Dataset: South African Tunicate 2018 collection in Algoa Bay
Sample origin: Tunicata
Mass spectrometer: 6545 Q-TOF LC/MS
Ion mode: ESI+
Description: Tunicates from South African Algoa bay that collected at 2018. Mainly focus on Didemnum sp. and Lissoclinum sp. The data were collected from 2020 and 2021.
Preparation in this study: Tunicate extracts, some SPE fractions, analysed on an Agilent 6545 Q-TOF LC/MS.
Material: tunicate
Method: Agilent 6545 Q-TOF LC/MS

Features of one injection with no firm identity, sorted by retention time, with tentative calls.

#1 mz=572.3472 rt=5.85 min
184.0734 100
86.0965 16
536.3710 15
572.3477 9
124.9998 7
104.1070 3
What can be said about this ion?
Losses from the precursor: HCl to 536.3710. Low-mass fragments fit 86.0965 C5H12N+.

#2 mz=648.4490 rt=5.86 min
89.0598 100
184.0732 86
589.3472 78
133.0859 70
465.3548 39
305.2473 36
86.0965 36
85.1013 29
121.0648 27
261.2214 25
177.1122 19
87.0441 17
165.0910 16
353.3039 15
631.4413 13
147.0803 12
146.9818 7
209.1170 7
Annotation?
Low-mass fragments fit 89.0598 C4H9O2+, 87.0441 C4H7O2+, 86.0965 C5H12N+, 85.1013 C6H13+.

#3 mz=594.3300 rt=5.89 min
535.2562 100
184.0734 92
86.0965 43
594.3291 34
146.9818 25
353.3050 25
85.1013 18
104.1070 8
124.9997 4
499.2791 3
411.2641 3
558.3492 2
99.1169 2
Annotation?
Losses from the precursor: C3H9N to 535.2562. Low-mass fragments fit 104.1070 C5H14NO+, 86.0965 C5H12N+, 85.1013 C6H13+.

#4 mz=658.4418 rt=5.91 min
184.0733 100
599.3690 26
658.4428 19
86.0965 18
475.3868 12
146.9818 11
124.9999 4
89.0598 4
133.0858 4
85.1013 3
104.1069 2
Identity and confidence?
Best ion formula, uncertain: C35H65NO8P+. (p = 0.78).
Peak assignments: 86.0965 C5H12N+; 124.9999 C2H6O4P+; 599.3690 C32H56O8P+; 658.4428 precursor

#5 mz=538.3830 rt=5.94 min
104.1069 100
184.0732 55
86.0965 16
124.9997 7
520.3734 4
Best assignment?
Ion C27H57NO7P+, likely [M+H]+ of C27H56NO7P; structure open. Likely class: Glycerophospholipids. (p = 0.95).
Peak assignments: 86.0965 C5H12N+; 104.1069 C5H14NO+; 124.9997 C2H6O4P+

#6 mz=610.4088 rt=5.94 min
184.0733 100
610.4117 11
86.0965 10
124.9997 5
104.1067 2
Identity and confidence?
Likely the lipid LPC 22:1;O2 or its isomer PC O-22:1;O2 (C30H60NO9P, [M+H]+). (p = 0.84).
Peak assignments: 86.0965 C5H12N+; 124.9997 C2H6O4P+; 610.4117 precursor

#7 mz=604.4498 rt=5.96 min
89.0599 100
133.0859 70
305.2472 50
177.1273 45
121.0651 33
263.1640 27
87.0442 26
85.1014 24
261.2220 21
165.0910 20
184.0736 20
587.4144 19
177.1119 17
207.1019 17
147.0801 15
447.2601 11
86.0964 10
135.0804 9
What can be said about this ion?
Low-mass fragments fit 89.0599 C4H9O2+, 87.0442 C4H7O2+, 86.0964 C5H12N+, 85.1014 C6H13+.

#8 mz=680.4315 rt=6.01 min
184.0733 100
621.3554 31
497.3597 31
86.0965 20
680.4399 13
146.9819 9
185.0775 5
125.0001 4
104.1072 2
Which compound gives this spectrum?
Losses from the precursor: C3H9N to 621.3554. Low-mass fragments fit 86.0965 C5H12N+.
